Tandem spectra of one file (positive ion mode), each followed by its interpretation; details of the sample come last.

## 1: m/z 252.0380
(173.120 | 100) <C12H15N+•>
(252.038 | 73) <C12H15BrN+ (precursor)>
(158.096 | 24) <C11H12N+ (loss of CH3Br)>
(174.123 | 6)
(131.073 | 4)
(172.112 | 2)
(159.100 | 1)
(209.992 | 1)
(195.976 | 1)
(221.991 | 1)
(144.081 | 1)
-> Ion C12H15BrN+, likely [M+H]+ of C12H14BrN; structure open. This scan alone may not settle the call. Confidence 0.88. RT = 1131 s.
Chance of each structure for C12H14BrN [M+H]+: 0.25 6-bromo-2,2,4-trimethyl-1H-quinoline, CC1=CC(C)(C)Nc2ccc(Br)cc21 | 0.09 7-bromo-2,2,4-trimethyl-1H-quinoline, CC1=CC(C)(C)Nc2cc(Br)ccc21 | 0.06 8-bromo-2,2,4-trimethyl-1H-quinoline, CC1=CC(C)(C)Nc2c(Br)cccc21 | 0.60 other

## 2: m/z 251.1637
(135.080 | 100) <C9H11O+>
(195.102 | 75) <C11H15O3+ (loss of C4H8)>
(251.164 | 56) <C15H23O3+ (precursor)>
(191.143 | 52) <C13H19O+ (loss of C2H4O2)>
(177.127 | 36) <C12H17O+ (loss of C3H6O2)>
(209.132 | 13)
(223.111 | 13)
(191.107 | 13) <C12H15O2+ (loss of C3H8O)>
(236.121 | 11)
(209.095 | 10)
(223.147 | 10)
(205.101 | 9)
(159.117 | 8) <C12H15+ (loss of C3H8O3)>
(219.138 | 8) <C14H19O2+ (loss of CH4O)>
(173.133 | 6) <C13H17+ (loss of C2H6O3)>
(181.102 | 6) <C14H13+ (loss of CH10O3)>
(207.118 | 5)
(206.101 | 5)
-> Ion C15H23O3+, likely [M+H]+ of C15H22O3; structure open. Confidence 0.86. RT = 1091 s

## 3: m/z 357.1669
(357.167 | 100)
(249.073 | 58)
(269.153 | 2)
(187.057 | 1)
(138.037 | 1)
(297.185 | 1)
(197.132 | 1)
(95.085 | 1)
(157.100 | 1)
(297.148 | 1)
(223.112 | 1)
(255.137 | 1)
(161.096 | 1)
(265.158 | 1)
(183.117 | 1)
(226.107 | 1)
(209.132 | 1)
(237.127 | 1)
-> Formula candidates: C19H26NaO5+ (score 0.11, explains 82%). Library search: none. RT = 1149 s

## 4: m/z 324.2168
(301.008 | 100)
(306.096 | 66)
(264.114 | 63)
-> Tentative composition C18H30NO4+. RT = 1048 s

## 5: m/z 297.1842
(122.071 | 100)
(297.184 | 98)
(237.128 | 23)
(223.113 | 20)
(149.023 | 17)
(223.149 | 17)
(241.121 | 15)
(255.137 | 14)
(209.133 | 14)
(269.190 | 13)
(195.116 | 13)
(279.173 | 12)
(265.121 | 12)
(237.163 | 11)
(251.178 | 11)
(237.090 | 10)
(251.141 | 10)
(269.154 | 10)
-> The ion is C20H25O2+. RT = 1032 s

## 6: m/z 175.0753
(175.075 | 100) <C11H11O2+ (precursor)>
(169.065 | 29)
(147.080 | 19) <C10H11O+ (loss of CO)>
(119.085 | 17) <C9H11+ (loss of C2O2)>
(147.117 | 15)
(133.101 | 11)
(157.101 | 9)
(105.070 | 8) <C8H9+ (loss of C3H2O2)>
(91.054 | 7) <C7H7+ (loss of C4H4O2)>
(133.065 | 7) <C9H9O+ (loss of C2H2O)>
(160.088 | 5)
(131.086 | 5) <C10H11+ (loss of CO2)>
(129.070 | 5) <C10H9+ (loss of CH2O2)>
(145.064 | 5) <C10H9O+ (loss of CH2O)>
(127.054 | 4) <C10H7+ (loss of CH4O2)>
(155.049 | 4)
(150.045 | 4)
(103.053 | 3) <C8H7+ (loss of C3H4O2)>
-> The ion is C11H11O2+. Confidence 1.00. RT = 1032 s

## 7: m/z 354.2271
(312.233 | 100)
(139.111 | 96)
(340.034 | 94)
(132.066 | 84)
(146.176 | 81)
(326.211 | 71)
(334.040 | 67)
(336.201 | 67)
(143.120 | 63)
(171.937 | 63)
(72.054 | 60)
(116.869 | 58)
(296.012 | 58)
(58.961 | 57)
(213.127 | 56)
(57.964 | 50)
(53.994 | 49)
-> Tentative composition C19H32NO5+. This scan alone may not settle the call. RT = 1122 s

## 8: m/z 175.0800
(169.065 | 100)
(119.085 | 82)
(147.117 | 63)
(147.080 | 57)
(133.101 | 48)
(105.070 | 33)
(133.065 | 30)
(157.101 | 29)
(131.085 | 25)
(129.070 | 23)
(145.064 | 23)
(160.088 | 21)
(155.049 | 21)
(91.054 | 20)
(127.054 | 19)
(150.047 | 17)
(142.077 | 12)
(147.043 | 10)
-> No formula scored well. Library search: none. RT = 1031 s

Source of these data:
Source given for the study: environmental samples
Mass spectrometer: Q Exactive
Preparation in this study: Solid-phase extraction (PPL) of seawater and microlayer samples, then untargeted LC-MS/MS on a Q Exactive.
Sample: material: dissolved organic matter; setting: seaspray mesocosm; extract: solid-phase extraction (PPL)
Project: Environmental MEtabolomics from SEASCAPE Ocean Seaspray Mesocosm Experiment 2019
